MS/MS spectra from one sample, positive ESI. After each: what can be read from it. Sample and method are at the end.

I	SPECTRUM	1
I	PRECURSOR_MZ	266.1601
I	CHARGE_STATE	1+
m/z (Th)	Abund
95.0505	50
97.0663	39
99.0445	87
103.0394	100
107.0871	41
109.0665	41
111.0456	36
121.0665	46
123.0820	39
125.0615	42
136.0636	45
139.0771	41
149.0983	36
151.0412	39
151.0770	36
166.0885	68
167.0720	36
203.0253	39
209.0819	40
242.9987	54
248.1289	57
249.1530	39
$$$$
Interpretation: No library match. No confident formula. By mass alone: 103.0394 C4H7O3+. RT 1.1 min.

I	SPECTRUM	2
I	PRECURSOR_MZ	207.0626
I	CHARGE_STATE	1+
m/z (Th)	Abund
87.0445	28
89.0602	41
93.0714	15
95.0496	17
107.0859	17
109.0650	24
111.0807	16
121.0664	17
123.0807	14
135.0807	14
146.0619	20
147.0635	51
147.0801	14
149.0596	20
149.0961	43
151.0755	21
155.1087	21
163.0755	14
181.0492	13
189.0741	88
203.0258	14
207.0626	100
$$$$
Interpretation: Composition C9H12NaO4+; not identified further. This ion alone may not settle the call. RT 1.1 min.

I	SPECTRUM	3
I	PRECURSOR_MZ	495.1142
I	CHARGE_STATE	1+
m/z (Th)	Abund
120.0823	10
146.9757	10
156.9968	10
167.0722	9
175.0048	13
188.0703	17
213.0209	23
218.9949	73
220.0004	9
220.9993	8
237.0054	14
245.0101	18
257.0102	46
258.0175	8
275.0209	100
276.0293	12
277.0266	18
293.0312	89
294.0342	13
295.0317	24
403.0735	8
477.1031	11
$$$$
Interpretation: Probably not a sample metabolite as such: iron adduct ion, FeC18H31O12+. RT 1.1 min.

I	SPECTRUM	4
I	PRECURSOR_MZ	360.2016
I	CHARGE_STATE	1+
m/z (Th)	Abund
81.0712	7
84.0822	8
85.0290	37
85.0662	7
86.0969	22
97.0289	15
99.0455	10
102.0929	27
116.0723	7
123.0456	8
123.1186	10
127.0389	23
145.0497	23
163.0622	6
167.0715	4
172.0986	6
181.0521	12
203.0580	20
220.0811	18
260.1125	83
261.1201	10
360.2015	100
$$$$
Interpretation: Ion formula probably C17H30NO7+. RT 0.8 min.
Annotated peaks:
  85.0290: C4H5O2+
  86.0969: C5H12N+
  97.0289: C5H5O2+
  127.0389: C6H7O3+
  145.0497: C6H9O4+
  181.0521: C12H7NO+•
  220.0811: C8H14NO6+
  260.1125: C11H18NO6+
  360.2015: precursor

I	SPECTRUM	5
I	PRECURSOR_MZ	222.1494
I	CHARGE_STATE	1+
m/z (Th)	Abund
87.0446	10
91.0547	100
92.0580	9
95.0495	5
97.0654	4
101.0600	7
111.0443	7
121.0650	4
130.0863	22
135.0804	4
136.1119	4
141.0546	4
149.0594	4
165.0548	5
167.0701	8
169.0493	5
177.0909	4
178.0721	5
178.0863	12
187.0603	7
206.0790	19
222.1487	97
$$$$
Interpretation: Ion formula probably C13H20NO2+. RT 0.9 min.
Annotated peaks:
  87.0446: C4H7O2+
  91.0547: C7H7+
  95.0495: C6H7O+
  97.0654: C6H9O+
  101.0600: C5H9O2+
  111.0443: C6H7O2+
  121.0650: C8H9O+
  130.0863: C6H12NO2+ loss of C7H8
  135.0804: C9H11O+ loss of C4H9NO
  136.1119: C9H14N+ loss of C4H6O2
  178.0863: C10H12NO2+ loss of C3H8
  222.1487: precursor

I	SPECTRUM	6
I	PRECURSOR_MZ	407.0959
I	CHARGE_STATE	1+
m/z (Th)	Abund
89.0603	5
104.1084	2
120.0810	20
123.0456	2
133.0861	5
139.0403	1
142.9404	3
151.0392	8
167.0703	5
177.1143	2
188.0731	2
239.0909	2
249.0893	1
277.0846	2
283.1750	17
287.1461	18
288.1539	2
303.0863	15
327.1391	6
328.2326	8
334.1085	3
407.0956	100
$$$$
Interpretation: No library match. No confident formula. Precursor loses SO3 to 327.1391. By mass alone: 133.0861 C6H13O3+, 120.0810 C8H10N+, 89.0603 C4H9O2+. RT 1.2 min.

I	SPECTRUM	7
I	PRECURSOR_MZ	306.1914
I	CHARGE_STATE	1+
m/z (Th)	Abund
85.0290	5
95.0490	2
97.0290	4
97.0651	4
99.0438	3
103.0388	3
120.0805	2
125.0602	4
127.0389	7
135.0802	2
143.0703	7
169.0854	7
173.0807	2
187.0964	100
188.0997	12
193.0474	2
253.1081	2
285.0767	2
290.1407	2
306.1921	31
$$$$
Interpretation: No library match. Tentative formulas, best first: C14H28NO6+ (score 0.47, explains 74%). RT 1.1 min.

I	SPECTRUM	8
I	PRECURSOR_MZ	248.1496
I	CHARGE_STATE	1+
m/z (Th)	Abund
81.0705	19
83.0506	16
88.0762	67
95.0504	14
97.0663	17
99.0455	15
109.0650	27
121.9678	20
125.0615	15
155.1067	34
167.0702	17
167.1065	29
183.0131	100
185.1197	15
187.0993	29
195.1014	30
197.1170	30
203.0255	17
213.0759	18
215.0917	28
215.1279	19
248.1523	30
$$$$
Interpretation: Ion formula probably C11H22NO5+. This ion alone may not settle the call. RT 0.9 min.

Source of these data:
Source given for the study: environmental samples
Instrument: Q-Exactive
Preparation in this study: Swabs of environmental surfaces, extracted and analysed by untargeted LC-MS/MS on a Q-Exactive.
Setting: human habitat
Material: environmental swab
Project: MS Human Habitat Group 2
Keywords: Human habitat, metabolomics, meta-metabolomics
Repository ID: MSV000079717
